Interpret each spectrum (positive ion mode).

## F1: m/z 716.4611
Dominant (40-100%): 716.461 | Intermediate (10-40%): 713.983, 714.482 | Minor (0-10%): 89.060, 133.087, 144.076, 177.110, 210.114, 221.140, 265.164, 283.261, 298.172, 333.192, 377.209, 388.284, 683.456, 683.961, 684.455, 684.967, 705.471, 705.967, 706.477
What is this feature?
Best ion formula, uncertain: C34H70NO12S+. This scan alone may not settle the call. Retention time: 442 s.

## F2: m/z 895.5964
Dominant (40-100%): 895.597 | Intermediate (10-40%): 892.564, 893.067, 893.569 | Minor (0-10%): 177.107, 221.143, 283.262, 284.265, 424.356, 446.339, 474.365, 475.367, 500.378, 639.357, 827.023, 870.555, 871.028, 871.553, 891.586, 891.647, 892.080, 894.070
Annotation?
Best ion formula, uncertain: C44H88NaO16+. Another ion of the same compound would help confirm this. Retention time: 436 s.

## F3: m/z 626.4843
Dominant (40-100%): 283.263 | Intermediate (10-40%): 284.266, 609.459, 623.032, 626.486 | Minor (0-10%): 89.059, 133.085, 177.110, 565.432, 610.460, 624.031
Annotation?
Fragments: 283.263 C18H35O2+, 89.059 C4H9O2+. [M+NH4]+ of C32H64O10; probably CCCCCCCCCCCCCCCC(=O)OCCOCCOCCOCCOCCOCCOCCOCCO or a near isomer. Retention time: 443 s.
Possible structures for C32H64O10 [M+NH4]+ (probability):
  0.70 CCCCCCCCCCCCCCCC(=O)OCCOCCOCCOCCOCCOCCOCCOCCO
  0.30 none of these

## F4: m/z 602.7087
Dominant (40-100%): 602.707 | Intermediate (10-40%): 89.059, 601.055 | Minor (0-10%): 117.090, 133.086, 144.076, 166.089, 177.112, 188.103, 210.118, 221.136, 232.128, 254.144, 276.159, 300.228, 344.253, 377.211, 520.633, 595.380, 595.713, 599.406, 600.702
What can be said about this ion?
Fragments with one fitting formula: 144.076 C5H10N3O2+, 133.086 C6H13O3+, 89.059 C4H9O2+. No formula scored well. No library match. Retention time: 434 s.

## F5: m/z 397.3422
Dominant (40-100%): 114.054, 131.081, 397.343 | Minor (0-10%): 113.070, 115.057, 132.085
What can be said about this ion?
Peaks explained: 131.081 C5H11N2O2+, 114.054 C5H8NO2+. Likely formula C23H44N2O3 ([M+H]+, ion C23H45N2O3+). Retention time: 439 s.
Possible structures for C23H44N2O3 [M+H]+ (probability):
  0.16 CCCCCCCCCCCCCCCCCC(=O)NCCN1CCOC1=O (in silico)
  0.84 none of these

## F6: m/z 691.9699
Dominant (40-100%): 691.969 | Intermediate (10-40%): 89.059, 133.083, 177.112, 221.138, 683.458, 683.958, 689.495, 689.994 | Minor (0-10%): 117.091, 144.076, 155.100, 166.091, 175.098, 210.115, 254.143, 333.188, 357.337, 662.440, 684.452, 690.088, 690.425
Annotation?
Fragments with one fitting formula: 144.076 C5H10N3O2+, 117.091 C6H13O2+, 89.059 C4H9O2+. No formula scored well. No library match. Retention time: 443 s.

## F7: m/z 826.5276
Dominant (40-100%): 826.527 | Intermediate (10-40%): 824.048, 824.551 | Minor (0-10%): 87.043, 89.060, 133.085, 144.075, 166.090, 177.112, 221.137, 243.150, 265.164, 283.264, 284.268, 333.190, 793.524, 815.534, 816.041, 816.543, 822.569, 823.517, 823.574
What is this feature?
Fragments with one fitting formula: 133.085 C6H13O3+, 89.060 C4H9O2+. No formula scored well. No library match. Retention time: 437 s.

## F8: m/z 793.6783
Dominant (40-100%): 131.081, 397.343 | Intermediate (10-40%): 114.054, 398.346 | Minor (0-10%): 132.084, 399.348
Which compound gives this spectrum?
Best ion formula, uncertain: C46H89N4O6+. Another ion of the same compound would help confirm this. Retention time: 441 s.

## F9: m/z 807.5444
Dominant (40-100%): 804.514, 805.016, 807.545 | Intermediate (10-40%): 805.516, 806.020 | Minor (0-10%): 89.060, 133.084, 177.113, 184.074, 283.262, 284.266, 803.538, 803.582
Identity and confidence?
Best ion formula, uncertain: C40H80NaO14+. Another ion of the same compound would help confirm this. Retention time: 437 s.

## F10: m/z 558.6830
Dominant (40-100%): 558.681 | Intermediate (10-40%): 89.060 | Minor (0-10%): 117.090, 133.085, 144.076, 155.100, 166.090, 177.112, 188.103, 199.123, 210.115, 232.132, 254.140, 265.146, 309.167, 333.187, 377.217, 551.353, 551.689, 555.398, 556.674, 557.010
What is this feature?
Fragments with one fitting formula: 144.076 C5H10N3O2+, 89.060 C4H9O2+. No formula scored well. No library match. Retention time: 437 s.

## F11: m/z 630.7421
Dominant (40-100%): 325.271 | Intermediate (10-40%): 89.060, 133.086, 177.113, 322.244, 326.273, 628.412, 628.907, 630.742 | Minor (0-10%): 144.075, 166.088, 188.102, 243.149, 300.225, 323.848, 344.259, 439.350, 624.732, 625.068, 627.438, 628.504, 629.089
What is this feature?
Fragments with one fitting formula: 133.086 C6H13O3+, 89.060 C4H9O2+. No formula scored well. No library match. Retention time: 433 s.

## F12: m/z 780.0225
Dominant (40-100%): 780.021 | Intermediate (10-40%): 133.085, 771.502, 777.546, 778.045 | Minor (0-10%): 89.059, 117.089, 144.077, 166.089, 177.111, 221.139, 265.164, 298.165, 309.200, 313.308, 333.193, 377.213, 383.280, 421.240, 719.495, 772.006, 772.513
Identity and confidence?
Fragments with one fitting formula: 89.059 C4H9O2+. No formula scored well. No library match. Retention time: 439 s.

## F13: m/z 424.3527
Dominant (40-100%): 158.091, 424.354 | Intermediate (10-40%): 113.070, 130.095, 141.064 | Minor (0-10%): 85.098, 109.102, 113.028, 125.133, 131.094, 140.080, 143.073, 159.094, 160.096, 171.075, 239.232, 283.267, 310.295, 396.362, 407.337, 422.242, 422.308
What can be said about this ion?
Ion formula C24H46N3O3+; adduct and structure open. This scan alone may not settle the call. Retention time: 436 s.

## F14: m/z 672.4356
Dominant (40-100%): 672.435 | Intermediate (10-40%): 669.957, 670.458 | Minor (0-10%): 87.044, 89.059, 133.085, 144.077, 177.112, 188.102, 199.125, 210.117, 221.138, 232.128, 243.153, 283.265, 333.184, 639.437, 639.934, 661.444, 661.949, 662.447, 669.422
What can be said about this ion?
Fragments with one fitting formula: 133.085 C6H13O3+, 89.059 C4H9O2+. No formula scored well. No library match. Retention time: 444 s.

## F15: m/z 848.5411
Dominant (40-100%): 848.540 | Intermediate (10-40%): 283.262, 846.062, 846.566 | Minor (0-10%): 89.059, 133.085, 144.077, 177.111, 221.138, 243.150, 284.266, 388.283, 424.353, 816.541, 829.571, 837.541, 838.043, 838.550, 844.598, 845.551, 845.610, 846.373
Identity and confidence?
Fragments with one fitting formula: 133.085 C6H13O3+, 89.059 C4H9O2+. No formula scored well. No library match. Retention time: 436 s.

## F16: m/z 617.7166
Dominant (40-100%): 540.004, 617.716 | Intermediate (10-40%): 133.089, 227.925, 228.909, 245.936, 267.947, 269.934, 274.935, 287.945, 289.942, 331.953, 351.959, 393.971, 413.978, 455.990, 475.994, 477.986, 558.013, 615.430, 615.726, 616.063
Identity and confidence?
Likely inorganic or metal-containing ion. Retention time: 435 s.

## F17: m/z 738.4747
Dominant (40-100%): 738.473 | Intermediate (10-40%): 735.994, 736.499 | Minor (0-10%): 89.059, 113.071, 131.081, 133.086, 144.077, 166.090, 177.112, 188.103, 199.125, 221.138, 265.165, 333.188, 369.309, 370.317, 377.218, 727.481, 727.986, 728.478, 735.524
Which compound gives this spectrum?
Fragments with one fitting formula: 133.086 C6H13O3+, 131.081 C5H11N2O2+, 89.059 C4H9O2+. No formula scored well. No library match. Retention time: 441 s.

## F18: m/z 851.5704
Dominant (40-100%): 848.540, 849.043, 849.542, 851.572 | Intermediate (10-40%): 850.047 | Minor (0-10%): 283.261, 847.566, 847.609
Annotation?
Best ion formula, uncertain: C42H84NaO15+. Another ion of the same compound would help confirm this. Retention time: 436 s.

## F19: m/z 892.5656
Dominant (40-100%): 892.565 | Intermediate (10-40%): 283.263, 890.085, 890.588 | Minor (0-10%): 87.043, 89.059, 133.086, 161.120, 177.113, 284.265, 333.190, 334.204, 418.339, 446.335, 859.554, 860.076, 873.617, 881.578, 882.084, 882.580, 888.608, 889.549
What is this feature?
Fragments with one fitting formula: 133.086 C6H13O3+, 89.059 C4H9O2+, 87.043 C4H7O2+. No formula scored well. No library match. Retention time: 435 s.

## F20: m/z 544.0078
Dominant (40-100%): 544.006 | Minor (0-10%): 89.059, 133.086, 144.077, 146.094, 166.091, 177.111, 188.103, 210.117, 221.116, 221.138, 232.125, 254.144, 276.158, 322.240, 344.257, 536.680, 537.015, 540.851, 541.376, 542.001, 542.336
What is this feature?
Fragments with one fitting formula: 133.086 C6H13O3+, 89.059 C4H9O2+. No formula scored well. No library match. Retention time: 438 s.

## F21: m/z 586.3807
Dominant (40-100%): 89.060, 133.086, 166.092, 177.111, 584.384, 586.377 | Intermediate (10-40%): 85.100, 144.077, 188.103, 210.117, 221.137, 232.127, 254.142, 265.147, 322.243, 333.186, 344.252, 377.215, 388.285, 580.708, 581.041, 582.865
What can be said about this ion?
Best ion formula, uncertain: C27H56NO12+. The call may need more than this one scan. Retention time: 436 s.

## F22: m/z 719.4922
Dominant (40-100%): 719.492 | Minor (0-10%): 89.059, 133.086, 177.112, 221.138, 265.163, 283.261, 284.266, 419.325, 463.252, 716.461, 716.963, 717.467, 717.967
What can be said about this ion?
Peaks explained: 283.261 C18H35O2+, 221.138 C10H21O5+, 133.086 C6H13O3+, 89.059 C4H9O2+. Best ion formula, uncertain: C36H72NaO12+. Retention time: 440 s.
